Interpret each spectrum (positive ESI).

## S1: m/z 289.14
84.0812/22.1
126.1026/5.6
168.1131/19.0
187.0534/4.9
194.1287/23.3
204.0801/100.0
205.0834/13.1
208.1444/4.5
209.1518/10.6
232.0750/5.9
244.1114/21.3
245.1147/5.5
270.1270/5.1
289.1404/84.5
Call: Small ions: 168.1131 C8H14N3O+, 126.1026 C6H12N3+, 84.0812 C5H10N+. Elutes at 1.5 min.

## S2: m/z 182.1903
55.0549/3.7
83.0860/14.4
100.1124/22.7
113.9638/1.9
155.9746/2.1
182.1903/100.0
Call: Small ions: 100.1124 C6H14N+, 83.0860 C6H11+, 55.0549 C4H7+. Elutes at 2.2 min.

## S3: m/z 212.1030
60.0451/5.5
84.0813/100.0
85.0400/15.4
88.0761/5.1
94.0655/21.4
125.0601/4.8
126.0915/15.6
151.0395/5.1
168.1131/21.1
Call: Small ions: 168.1131 C8H14N3O+, 94.0655 C6H8N+, 88.0761 C4H10NO+, 85.0400 C3H5N2O+, 84.0813 C5H10N+, 60.0451 C2H6NO+. Elutes at 1.1 min.

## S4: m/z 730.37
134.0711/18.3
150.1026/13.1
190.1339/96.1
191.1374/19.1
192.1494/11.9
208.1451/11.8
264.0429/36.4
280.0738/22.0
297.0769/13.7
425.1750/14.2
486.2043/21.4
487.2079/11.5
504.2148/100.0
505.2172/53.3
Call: Small ions: 150.1026 C8H12N3+, 134.0711 C7H8N3+. Elutes at 1.2 min.

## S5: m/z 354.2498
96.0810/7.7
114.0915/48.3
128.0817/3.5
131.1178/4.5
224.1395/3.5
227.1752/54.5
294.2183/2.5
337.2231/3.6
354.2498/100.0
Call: Small ions: 128.0817 C5H10N3O+, 96.0810 C6H10N+. Elutes at 1.2 min.

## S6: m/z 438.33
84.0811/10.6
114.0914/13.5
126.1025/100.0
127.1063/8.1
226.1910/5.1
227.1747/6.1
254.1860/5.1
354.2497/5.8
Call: Small ions: 126.1025 C6H12N3+, 84.0811 C5H10N+. Elutes at 2.0 min.

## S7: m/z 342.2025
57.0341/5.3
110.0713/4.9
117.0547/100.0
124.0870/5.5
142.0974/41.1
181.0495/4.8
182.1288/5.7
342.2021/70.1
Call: Small ions: 142.0974 C6H12N3O+, 117.0547 C5H9O3+, 57.0341 C3H5O+. Elutes at 1.7 min.

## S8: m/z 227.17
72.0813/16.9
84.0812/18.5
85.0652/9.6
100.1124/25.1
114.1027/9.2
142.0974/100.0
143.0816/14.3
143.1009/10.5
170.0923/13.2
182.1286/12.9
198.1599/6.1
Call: Unassigned. Elutes at 1.3 min.

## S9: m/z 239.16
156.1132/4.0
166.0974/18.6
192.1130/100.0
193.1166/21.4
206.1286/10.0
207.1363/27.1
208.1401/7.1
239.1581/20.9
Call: C12H20N3O2+; most likely C12H19N3O2 as [M+H]+. No structure assigned. The selected precursor is its M+1 isotope peak. Elutes at 1.5 min.

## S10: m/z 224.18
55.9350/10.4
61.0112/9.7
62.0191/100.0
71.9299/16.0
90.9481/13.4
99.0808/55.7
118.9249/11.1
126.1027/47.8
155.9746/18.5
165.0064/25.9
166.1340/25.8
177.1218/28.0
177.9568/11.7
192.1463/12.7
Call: No annotation. Elutes at 1.9 min.

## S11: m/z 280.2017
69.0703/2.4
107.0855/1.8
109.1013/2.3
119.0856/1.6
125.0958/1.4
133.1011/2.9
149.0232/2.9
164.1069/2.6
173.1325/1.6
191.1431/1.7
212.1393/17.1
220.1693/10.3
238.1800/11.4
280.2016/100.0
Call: Small ions: 173.1325 C13H17+, 119.0856 C9H11+, 109.1013 C8H13+, 107.0855 C8H11+, 69.0703 C5H9+. Elutes at 2.5 min.

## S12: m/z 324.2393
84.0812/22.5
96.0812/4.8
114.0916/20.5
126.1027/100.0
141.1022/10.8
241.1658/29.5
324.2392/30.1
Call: Small ions: 114.0916 C6H12NO+, 84.0812 C5H10N+. Elutes at 1.7 min.

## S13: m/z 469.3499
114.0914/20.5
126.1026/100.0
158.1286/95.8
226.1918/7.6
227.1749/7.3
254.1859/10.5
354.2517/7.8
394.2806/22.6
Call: Small ions: 158.1286 C7H16N3O+, 126.1026 C6H12N3+. Elutes at 2.0 min.

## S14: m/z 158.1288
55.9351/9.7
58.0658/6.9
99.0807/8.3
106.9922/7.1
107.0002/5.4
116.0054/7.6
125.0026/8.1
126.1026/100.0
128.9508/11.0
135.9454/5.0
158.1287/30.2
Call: Small ions: 99.0807 C6H11O+, 58.0658 C3H8N+. Elutes at 1.1 min.

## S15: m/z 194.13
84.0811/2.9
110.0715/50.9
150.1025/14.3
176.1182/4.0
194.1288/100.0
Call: Small ions: 150.1025 C8H12N3+, 84.0811 C5H10N+. Elutes at 1.6 min.

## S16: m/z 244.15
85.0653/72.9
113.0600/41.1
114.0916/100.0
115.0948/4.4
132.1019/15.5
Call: Small ions: 114.0916 C6H12NO+, 85.0653 C5H9O+. Elutes at 1.6 min.

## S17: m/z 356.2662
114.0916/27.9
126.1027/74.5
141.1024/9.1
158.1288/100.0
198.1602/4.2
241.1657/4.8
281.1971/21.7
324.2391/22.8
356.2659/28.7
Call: Small ions: 158.1288 C7H16N3O+, 114.0916 C6H12NO+. Elutes at 1.7 min.

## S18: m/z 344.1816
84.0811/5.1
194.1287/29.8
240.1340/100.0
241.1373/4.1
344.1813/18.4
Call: Small ions: 84.0811 C5H10N+. Elutes at 1.0 min.

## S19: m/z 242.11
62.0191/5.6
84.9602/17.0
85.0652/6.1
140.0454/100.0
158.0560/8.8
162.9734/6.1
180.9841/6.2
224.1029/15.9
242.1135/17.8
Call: Small ions: 85.0652 C5H9O+. Elutes at 0.9 min.

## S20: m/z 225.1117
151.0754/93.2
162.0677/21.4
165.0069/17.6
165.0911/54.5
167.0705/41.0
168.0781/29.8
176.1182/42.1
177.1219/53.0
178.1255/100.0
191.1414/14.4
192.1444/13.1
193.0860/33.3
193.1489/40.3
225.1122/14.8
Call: Unknown. Elutes at 1.9 min.

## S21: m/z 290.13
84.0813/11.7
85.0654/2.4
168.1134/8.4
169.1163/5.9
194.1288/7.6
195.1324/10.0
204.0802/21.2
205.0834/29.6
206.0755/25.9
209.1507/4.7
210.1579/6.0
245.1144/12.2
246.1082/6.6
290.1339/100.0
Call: Small ions: 85.0654 C5H9O+, 84.0813 C5H10N+. Elutes at 1.6 min.

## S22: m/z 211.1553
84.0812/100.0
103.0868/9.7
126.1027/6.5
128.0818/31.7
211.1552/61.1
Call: Small ions: 128.0818 C5H10N3O+, 103.0868 C4H11N2O+, 84.0812 C5H10N+. Elutes at 1.2 min.

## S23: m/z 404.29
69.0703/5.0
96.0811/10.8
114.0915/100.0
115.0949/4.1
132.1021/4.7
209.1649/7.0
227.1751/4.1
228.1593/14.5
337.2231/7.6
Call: Small ions: 96.0811 C6H10N+, 69.0703 C5H9+. Elutes at 2.2 min.

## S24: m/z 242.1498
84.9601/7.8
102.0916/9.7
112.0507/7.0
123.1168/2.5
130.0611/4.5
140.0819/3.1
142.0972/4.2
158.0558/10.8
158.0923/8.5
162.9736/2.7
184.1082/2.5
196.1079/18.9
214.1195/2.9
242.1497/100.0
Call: Small ions: 158.0923 C6H12N3O2+, 142.0972 C6H12N3O+, 102.0916 C5H12NO+. Elutes at 1.1 min.

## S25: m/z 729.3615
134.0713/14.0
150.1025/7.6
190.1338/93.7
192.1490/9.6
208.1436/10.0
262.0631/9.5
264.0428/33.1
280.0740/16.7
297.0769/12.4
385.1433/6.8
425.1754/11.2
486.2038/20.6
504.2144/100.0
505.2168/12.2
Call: Small ions: 150.1025 C8H12N3+, 134.0713 C7H8N3+. Elutes at 1.2 min.

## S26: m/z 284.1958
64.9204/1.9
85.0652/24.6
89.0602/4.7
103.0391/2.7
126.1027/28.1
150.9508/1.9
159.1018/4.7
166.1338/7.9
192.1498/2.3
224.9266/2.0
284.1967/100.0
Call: Small ions: 166.1338 C9H16N3+, 103.0391 C4H7O3+, 89.0602 C4H9O2+, 85.0652 C5H9O+. Elutes at 1.2 min.

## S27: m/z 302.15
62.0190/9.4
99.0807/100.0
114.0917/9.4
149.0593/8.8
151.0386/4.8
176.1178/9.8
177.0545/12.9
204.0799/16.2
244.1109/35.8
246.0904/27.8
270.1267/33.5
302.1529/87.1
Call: Small ions: 114.0917 C6H12NO+, 99.0807 C6H11O+. Elutes at 2.1 min.

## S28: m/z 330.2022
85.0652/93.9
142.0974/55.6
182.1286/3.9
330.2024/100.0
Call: Small ions: 142.0974 C6H12N3O+, 85.0652 C5H9O+. Elutes at 1.0 min.

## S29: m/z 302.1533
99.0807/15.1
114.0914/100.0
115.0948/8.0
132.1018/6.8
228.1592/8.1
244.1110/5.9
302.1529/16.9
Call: Small ions: 99.0807 C6H11O+. Elutes at 1.9 min.

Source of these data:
Organism: Euphorbiaceae
MS platform: Q-Exactive Plus
Preparation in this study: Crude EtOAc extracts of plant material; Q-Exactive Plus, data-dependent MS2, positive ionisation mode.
Sample metadata: extract: ethyl acetate; setting: New Caledonia; method: Q-Exactive Plus, ddMS2, positive mode; material: plant crude extract
Title: New Caledonian Euphorbiaceae part1
